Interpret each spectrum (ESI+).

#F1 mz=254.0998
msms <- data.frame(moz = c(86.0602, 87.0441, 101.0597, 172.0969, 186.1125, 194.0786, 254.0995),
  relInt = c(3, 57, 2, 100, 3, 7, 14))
[M+Na]+ of C10H17NO5; best candidate, uncertain: 2-[acetyl(2-acetyloxyethyl)amino]ethyl acetate, CC(=O)OCCN(CCOC(C)=O)C(C)=O. Confidence 0.65. Observed at 434 s.
Possible structures for C10H17NO5 [M+Na]+ (probability): 2-[acetyl(2-acetyloxyethyl)amino]ethyl acetate, CC(=O)OCCN(CCOC(C)=O)C(C)=O 0.65; not listed 0.35

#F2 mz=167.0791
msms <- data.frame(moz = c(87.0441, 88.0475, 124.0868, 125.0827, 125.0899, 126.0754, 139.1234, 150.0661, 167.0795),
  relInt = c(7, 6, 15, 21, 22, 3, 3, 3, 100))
Fragments with one fitting formula: 87.0441 C4H7O2+. Observed at 436 s.

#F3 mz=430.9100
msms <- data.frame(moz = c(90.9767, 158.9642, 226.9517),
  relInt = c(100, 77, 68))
Reads as inorganic or metal-containing ion. Confidence 0.80. Observed at 436 s.

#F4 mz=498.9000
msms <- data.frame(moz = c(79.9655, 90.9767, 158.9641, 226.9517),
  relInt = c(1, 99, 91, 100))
Probably not a sample metabolite as such: salt cluster ion, C7H3O10F6Na6+. Confidence 0.96. Observed at 437 s.

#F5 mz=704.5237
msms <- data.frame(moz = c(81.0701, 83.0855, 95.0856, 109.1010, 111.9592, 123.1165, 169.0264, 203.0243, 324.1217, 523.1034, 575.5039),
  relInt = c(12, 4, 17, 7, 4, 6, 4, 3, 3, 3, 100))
[M+NH4]+ of C38H71O8P; a weak lead is CCCCCC=CCC=CCCCCCCCC(=O)OC(COC(=O)CCCCCCCCCCCCCCC)COP(=O)(O)OC or something close to it. Class: Glycerophospholipids. Confidence 0.53. Observed at 437 s.
Possible structures for C38H71O8P [M+NH4]+ (probability): CCCCCC=CCC=CCCCCCCCC(=O)OC(COC(=O)CCCCCCCCCCCCCCC)COP(=O)(O)OC 0.53; CCCCCC=CCC=CCCCCCCCC(=O)OCC(COP(=O)(O)OC)OC(=O)CCCCCCCCCCCCCCC (in silico) 0.04; CCCCCC=CCCCCCCCC(=O)OCC(COP(=O)(O)OC)OC(=O)CCCCCCCC=CCCCCCCCCC 0.03; not listed 0.40

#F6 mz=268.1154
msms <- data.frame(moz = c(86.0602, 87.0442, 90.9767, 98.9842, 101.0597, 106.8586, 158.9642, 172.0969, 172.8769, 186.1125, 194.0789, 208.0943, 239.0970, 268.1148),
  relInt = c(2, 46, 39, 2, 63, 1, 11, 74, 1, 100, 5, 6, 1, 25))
C11H19NNaO5+; most likely C11H19NO5 as [M+Na]+. No structure assigned. Class: Carboxylic acids and derivatives. Another ion of the same compound would help confirm this. Confidence 0.81. Observed at 438 s.

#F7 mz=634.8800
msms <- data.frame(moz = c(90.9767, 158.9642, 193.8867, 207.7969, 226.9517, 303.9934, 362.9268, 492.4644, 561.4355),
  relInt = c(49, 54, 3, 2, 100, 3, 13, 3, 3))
Reads as inorganic or metal-containing ion. Confidence 0.80. Observed at 439 s.

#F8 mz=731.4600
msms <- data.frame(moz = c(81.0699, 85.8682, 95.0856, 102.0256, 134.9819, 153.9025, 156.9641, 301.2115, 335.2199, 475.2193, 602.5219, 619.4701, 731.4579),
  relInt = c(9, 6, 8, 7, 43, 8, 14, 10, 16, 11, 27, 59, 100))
Ion formula probably C40H69NaO8P+. A better scan would help confirm this. Observed at 440 s.

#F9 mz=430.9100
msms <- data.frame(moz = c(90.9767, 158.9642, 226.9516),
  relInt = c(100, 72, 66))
Reads as inorganic or metal-containing ion. Confidence 0.80. Observed at 442 s.

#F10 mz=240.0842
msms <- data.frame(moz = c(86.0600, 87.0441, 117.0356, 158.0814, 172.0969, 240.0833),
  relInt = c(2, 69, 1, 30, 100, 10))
Fragments with one fitting formula: 172.0969 C8H14NO3+, 158.0814 C7H12NO3+, 87.0441 C4H7O2+. Candidate ion formulas, none certain: C9H15NNaO5+ 0.14. Observed at 442 s.

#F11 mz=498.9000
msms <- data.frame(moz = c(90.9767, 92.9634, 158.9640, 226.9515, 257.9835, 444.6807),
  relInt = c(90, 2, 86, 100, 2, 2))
Probably not a sample metabolite as such: salt cluster ion, C7H3O10F6Na6+. Confidence 0.96. Observed at 443 s.

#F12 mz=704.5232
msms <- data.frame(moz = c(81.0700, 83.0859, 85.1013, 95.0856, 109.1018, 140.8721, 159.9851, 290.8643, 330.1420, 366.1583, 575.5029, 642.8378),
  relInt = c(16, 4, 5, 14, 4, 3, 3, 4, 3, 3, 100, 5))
Main product ions: 575.5029 C37H67O4+, 81.0700 C6H9+. [M+NH4]+ of C38H71O8P; a weak lead is CCCCCC=CCC=CCCCCCCCC(=O)OC(COC(=O)CCCCCCCCCCCCCCC)COP(=O)(O)OC or something close to it. Class: Glycerophospholipids. Confidence 0.53. Observed at 443 s.
Possible structures for C38H71O8P [M+NH4]+ (probability): CCCCCC=CCC=CCCCCCCCC(=O)OC(COC(=O)CCCCCCCCCCCCCCC)COP(=O)(O)OC 0.53; CCCCCC=CCC=CCCCCCCCC(=O)OCC(COP(=O)(O)OC)OC(=O)CCCCCCCCCCCCCCC (in silico) 0.04; CCCCCC=CCCCCCCCC(=O)OCC(COP(=O)(O)OC)OC(=O)CCCCCCCC=CCCCCCCCCC 0.03; not listed 0.40

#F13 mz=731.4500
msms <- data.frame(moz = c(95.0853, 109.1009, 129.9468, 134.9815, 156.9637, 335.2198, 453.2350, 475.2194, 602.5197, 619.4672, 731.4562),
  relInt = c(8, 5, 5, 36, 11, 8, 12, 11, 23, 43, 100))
Fragments with one fitting formula: 109.1009 C8H13+, 95.0853 C7H11+. Observed at 444 s.

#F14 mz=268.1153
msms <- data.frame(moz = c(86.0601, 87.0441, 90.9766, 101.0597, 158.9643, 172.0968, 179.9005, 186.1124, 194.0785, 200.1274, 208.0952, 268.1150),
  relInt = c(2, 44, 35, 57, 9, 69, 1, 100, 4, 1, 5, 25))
C11H19NNaO5+; most likely C11H19NO5 as [M+Na]+. No structure assigned. Class: Carboxylic acids and derivatives. Another ion of the same compound would help confirm this. Confidence 0.84. Observed at 444 s.

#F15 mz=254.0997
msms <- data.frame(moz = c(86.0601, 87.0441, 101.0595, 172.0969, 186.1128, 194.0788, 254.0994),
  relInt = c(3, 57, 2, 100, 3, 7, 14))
Fragment formulas: 194.0788 C8H13NNaO3+, 172.0969 C8H14NO3+, 87.0441 C4H7O2+. [M+Na]+ of C10H17NO5; best candidate, uncertain: 2-[acetyl(2-acetyloxyethyl)amino]ethyl acetate, CC(=O)OCCN(CCOC(C)=O)C(C)=O. Class: Carboxylic acids and derivatives. Confidence 0.65. Observed at 445 s.
Possible structures for C10H17NO5 [M+Na]+ (probability): 2-[acetyl(2-acetyloxyethyl)amino]ethyl acetate, CC(=O)OCCN(CCOC(C)=O)C(C)=O 0.65; not listed 0.35

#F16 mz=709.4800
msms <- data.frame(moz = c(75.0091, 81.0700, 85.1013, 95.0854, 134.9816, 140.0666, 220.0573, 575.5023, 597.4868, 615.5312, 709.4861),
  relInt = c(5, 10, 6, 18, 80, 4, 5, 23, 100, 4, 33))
Main product ions: 134.9816 CH5NaO4P+, 95.0854 C7H11+. C38H71NaO8P+; most likely C38H71O8P as [M+Na]+. No structure assigned. Class: Glycerophospholipids. Confidence 0.98. Observed at 445 s.
Possible structures for C38H71O8P [M+Na]+ (probability): CCCCCC=CCC=CCCCCCCCC(=O)OC(COC(=O)CCCCCCCCCCCCCCC)COP(=O)(O)OC 0.30; CCCCCC=CCC=CCCCCCCCC(=O)OCC(COP(=O)(O)OC)OC(=O)CCCCCCCCCCCCCCC (in silico) 0.05; CCCCCCC=CCC=CCCCCCCCC(=O)OC(COC(=O)CCCCCCCCCCCCCC)COP(=O)(O)OC 0.04; CCCCCC=CCC=CCCCCCCCCCC(=O)OC(COC(=O)CCCCCCCCCCCCC)COP(=O)(O)OC 0.03; not listed 0.58

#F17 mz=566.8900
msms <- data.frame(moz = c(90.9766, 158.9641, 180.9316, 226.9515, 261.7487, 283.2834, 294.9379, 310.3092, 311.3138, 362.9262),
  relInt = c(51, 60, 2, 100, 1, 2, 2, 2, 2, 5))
Reads as inorganic or metal-containing ion. Confidence 0.80. Observed at 448 s.

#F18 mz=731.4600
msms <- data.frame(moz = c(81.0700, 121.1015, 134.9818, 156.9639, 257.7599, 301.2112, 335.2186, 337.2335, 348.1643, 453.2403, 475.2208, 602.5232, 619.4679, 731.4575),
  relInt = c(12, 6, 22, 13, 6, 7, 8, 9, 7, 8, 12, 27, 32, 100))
Fragments with one fitting formula: 121.1015 C9H13+, 81.0700 C6H9+. Observed at 448 s.

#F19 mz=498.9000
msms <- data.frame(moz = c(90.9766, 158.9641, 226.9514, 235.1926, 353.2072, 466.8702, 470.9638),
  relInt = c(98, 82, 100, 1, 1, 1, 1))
Probably not a sample metabolite as such: salt cluster ion, C7H3O10F6Na6+. Confidence 0.96. Observed at 449 s.

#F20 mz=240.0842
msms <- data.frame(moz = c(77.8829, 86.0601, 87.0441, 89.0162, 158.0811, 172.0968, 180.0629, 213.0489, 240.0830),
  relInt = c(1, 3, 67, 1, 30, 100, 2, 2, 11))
Fragments with one fitting formula: 172.0968 C8H14NO3+, 158.0811 C7H12NO3+, 87.0441 C4H7O2+. Candidate ion formulas, none certain: C9H15NNaO5+ 0.19. Observed at 449 s.

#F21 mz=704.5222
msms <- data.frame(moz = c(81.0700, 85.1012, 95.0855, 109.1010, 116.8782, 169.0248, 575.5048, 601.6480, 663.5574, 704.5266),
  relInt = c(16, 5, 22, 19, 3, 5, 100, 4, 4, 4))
[M+NH4]+ of C38H71O8P; a weak lead is CCCCCC=CCC=CCCCCCCCC(=O)OC(COC(=O)CCCCCCCCCCCCCCC)COP(=O)(O)OC or something close to it. Class: Glycerophospholipids. Confidence 0.53. Observed at 449 s.
Possible structures for C38H71O8P [M+NH4]+ (probability): CCCCCC=CCC=CCCCCCCCC(=O)OC(COC(=O)CCCCCCCCCCCCCCC)COP(=O)(O)OC 0.53; CCCCCC=CCC=CCCCCCCCC(=O)OCC(COP(=O)(O)OC)OC(=O)CCCCCCCCCCCCCCC (in silico) 0.04; CCCCCC=CCCCCCCCC(=O)OCC(COP(=O)(O)OC)OC(=O)CCCCCCCC=CCCCCCCCCC 0.03; not listed 0.40

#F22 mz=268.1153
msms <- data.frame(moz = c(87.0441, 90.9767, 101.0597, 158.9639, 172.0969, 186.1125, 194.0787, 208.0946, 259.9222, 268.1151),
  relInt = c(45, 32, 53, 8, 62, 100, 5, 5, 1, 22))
C11H19NNaO5+; most likely C11H19NO5 as [M+Na]+. No structure assigned. Class: Carboxylic acids and derivatives. Another ion of the same compound would help confirm this. Confidence 0.83. Observed at 450 s.

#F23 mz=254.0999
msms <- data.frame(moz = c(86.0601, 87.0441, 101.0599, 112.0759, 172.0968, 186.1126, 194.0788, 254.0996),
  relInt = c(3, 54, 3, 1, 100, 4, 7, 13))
Assigned ions: 194.0788 C8H13NNaO3+, 172.0968 C8H14NO3+, 87.0441 C4H7O2+. [M+Na]+ of C10H17NO5; best candidate, uncertain: 2-[acetyl(2-acetyloxyethyl)amino]ethyl acetate, CC(=O)OCCN(CCOC(C)=O)C(C)=O. Confidence 0.65. Observed at 450 s.
Possible structures for C10H17NO5 [M+Na]+ (probability): 2-[acetyl(2-acetyloxyethyl)amino]ethyl acetate, CC(=O)OCCN(CCOC(C)=O)C(C)=O 0.65; not listed 0.35

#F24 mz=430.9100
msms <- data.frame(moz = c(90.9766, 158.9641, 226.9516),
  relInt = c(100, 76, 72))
Reads as inorganic or metal-containing ion. Confidence 0.80. Observed at 453 s.

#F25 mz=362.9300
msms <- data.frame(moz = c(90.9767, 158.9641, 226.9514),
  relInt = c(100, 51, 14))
Probably not a sample metabolite as such: salt cluster ion, C2H9O10SNa6+. Confidence 0.97. Observed at 453 s.

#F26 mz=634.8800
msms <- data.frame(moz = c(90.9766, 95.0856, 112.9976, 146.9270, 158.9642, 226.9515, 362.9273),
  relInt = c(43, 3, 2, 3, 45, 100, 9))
Reads as inorganic or metal-containing ion. Confidence 0.80. Observed at 453 s.

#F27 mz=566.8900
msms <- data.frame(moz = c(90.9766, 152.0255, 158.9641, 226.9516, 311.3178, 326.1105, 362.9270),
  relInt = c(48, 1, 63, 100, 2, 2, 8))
Reads as inorganic or metal-containing ion. Confidence 0.80. Observed at 455 s.

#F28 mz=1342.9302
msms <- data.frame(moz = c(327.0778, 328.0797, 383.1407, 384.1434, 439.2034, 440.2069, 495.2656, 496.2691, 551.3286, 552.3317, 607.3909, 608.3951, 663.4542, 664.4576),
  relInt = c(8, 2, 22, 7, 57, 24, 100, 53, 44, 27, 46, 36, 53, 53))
Ion formula probably C84H130NO8P2+. Another ion of the same compound would help confirm this. Much of the strong signal is not assigned to this ion. Observed at 456 s.

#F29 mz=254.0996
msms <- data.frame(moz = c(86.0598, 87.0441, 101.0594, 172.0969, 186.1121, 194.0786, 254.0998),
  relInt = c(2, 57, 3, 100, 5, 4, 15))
Assigned ions: 172.0969 C8H14NO3+, 87.0441 C4H7O2+. [M+Na]+ of C10H17NO5; best candidate, uncertain: 2-[acetyl(2-acetyloxyethyl)amino]ethyl acetate, CC(=O)OCCN(CCOC(C)=O)C(C)=O. Class: Carboxylic acids and derivatives. Confidence 0.65. Observed at 456 s.
Possible structures for C10H17NO5 [M+Na]+ (probability): 2-[acetyl(2-acetyloxyethyl)amino]ethyl acetate, CC(=O)OCCN(CCOC(C)=O)C(C)=O 0.65; not listed 0.35

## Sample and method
Sample origin: Zea mays, Bacillus subtilis
Instrument: Q-Exactive
Preparation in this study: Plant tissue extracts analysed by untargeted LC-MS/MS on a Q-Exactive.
Material: root
Time: time point T1
Project: Corn Time Laps II
Repository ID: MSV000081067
